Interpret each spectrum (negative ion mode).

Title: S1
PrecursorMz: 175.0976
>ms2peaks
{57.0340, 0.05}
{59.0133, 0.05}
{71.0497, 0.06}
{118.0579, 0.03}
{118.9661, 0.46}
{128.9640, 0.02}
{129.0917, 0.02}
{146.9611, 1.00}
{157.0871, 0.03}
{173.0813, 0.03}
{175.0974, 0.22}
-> Ion formula probably C8H15O4-. Much of the strong signal is not assigned to this ion.

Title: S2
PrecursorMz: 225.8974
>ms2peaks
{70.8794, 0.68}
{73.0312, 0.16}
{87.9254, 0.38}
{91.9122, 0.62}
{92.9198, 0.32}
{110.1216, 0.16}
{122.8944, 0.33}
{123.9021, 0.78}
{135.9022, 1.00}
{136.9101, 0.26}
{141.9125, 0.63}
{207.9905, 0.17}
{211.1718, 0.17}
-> Likely inorganic or metal-containing ion.

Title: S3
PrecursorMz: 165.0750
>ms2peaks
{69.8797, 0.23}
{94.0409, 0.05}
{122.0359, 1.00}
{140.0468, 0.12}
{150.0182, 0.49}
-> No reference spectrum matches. No confident formula.

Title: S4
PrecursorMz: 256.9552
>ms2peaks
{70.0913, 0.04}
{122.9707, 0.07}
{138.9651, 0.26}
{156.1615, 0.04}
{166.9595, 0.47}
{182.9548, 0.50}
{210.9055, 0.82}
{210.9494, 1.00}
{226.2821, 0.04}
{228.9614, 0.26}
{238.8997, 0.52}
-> Likely inorganic or metal-containing ion.

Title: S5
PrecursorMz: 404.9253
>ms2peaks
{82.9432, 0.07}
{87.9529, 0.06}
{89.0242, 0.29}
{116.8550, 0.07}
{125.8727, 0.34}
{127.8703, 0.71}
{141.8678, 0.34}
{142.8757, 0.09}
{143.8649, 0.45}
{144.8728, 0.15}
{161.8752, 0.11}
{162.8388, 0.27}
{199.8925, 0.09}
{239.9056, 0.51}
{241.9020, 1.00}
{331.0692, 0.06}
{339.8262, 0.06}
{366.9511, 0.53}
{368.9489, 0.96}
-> Likely inorganic or metal-containing ion.

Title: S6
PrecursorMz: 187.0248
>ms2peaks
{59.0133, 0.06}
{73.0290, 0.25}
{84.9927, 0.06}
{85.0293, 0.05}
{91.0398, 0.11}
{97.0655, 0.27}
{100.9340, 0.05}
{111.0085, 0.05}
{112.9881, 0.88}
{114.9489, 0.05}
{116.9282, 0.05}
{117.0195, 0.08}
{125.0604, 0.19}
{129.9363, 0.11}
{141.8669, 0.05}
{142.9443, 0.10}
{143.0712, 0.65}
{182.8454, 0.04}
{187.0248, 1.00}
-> Ion formula probably C7H7O6-.

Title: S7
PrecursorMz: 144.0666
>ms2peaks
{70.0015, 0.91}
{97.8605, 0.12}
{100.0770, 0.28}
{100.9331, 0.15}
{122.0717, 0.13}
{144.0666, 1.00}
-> C6H10NO3-; most likely C6H11NO3 as [M-H]-. No structure assigned. Much of the strong signal is not assigned to this ion.

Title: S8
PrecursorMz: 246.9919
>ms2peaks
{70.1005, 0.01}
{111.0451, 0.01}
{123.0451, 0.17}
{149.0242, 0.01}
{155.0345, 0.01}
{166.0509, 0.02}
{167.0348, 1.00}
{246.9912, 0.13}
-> [M-H]- of C8H8O7S; probably vanillic acid sulfateacid lactone, COc1cc(C(=O)O)ccc1OS(=O)(=O)O or a near isomer. Likely class: Benzene and substituted derivatives.
Annotated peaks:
  123.0451 C7H7O2-
  167.0348 C8H7O4- (SO3 lost)
  246.9912 C8H7O7S- (precursor)
Candidates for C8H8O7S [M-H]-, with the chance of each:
  vanillic acid sulfateacid lactone, COc1cc(C(=O)O)ccc1OS(=O)(=O)O, p=0.45
  4-methoxy-3-(sulfooxy)benzoic acid, COc1ccc(C(=O)O)cc1OS(=O)(=O)O, p=0.10
  other, p=0.45

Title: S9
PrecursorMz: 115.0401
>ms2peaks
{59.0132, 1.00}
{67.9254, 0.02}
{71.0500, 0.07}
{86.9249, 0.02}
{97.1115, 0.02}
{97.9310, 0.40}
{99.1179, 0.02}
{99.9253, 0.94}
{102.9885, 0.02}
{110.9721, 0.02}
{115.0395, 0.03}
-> C5H7O3-; most likely C5H8O3 as [M-H]-. No structure assigned.

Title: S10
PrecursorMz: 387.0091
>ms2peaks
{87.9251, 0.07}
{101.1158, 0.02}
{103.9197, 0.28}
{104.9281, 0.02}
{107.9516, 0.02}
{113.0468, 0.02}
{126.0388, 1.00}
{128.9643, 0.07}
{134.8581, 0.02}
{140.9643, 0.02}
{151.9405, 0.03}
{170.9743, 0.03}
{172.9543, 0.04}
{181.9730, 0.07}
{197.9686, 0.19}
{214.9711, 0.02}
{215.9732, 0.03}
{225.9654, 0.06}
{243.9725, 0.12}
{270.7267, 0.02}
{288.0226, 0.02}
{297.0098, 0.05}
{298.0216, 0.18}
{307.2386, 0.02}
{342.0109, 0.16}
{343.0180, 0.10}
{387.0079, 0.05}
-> Likely inorganic or metal-containing ion.

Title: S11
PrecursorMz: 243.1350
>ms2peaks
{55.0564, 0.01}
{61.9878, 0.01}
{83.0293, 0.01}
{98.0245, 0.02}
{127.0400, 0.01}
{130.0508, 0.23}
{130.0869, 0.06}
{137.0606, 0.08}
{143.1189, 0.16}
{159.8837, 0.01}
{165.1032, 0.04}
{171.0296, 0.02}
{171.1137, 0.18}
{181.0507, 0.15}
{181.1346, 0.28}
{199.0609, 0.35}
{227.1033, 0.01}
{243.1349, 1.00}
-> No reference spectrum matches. No confident formula. By mass alone: 171.1137 C8H15N2O2-, 165.1032 C9H13N2O-, 143.1189 C7H15N2O-, 137.0606 C8H9O2-, 130.0869 C6H12NO2-, 130.0508 C5H8NO3-, 98.0245 C4H4NO2-.

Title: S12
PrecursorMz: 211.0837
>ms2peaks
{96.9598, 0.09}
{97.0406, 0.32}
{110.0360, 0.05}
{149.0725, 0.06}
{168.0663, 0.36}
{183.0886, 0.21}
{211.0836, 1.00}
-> C8H11N4O3-; most likely C8H12N4O3 as [M-H]-. No structure assigned.
Annotated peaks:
  97.0406 C4H5N2O-
  110.0360 C4H4N3O-
  183.0886 C7H11N4O2- (CO lost)
  211.0836 C8H11N4O3- (precursor)
Candidates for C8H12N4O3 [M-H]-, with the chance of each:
  CN(C=O)c1c(N)n(C)c(=O)n(C)c1=O, p=0.30
  8-hydroxy-1,3,7-trimethyl-8,9-dihydropurine-2,6-dione, CN1c2c(n(C)c(=O)n(C)c2=O)NC1O, p=0.04
  other, p=0.66

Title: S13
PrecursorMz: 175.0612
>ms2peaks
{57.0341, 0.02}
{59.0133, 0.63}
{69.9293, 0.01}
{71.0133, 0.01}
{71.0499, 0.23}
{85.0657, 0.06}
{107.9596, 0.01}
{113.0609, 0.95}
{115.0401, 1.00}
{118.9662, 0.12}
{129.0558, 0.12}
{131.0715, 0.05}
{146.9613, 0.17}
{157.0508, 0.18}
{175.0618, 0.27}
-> Ion formula probably C7H11O5-. The call may need more than this one scan.
Annotated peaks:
  59.0133 C2H3O2-
  71.0499 C4H7O-
  85.0657 C5H9O- (C2H2O4 lost)
  113.0609 C6H9O2- (CH2O3 lost)
  115.0401 C5H7O3- (C2H4O2 lost)
  129.0558 C6H9O3- (CH2O2 lost)
  131.0715 C6H11O3- (CO2 lost)
  157.0508 C7H9O4- (H2O lost)
  175.0618 C7H11O5- (precursor)

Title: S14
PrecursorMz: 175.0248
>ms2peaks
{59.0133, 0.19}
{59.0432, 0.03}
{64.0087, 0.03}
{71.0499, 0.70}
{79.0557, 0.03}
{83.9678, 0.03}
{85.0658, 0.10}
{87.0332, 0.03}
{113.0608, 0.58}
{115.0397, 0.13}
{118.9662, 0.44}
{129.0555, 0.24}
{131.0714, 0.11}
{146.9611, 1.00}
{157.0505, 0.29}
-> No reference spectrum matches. No confident formula. By mass alone: 115.0397 C5H7O3-, 71.0499 C4H7O-.

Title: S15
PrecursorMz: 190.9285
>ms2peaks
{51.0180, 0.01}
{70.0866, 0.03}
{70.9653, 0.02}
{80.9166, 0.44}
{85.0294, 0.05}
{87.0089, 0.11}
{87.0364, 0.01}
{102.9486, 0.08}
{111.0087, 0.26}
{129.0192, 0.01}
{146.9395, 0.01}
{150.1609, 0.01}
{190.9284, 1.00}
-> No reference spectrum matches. No confident formula.

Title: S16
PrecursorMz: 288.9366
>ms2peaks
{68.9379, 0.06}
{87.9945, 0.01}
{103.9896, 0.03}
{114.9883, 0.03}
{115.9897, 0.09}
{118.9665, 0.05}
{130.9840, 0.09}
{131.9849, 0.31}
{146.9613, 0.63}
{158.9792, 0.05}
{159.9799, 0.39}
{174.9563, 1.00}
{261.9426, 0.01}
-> Likely inorganic or metal-containing ion.

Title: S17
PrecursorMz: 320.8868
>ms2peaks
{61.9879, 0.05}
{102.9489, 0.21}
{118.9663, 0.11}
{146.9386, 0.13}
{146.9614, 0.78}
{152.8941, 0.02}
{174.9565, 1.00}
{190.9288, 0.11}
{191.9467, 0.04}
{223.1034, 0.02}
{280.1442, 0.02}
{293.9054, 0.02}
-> Likely inorganic or metal-containing ion.

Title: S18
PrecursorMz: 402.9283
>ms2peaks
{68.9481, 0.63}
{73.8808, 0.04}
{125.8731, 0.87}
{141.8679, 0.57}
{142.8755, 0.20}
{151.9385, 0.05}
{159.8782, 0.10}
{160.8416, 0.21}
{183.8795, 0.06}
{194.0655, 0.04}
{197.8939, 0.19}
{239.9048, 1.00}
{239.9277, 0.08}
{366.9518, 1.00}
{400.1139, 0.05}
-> Likely inorganic or metal-containing ion.

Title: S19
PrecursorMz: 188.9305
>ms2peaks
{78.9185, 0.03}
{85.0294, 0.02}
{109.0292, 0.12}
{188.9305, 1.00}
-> Ion formula probably C4H2BrN2O2-.
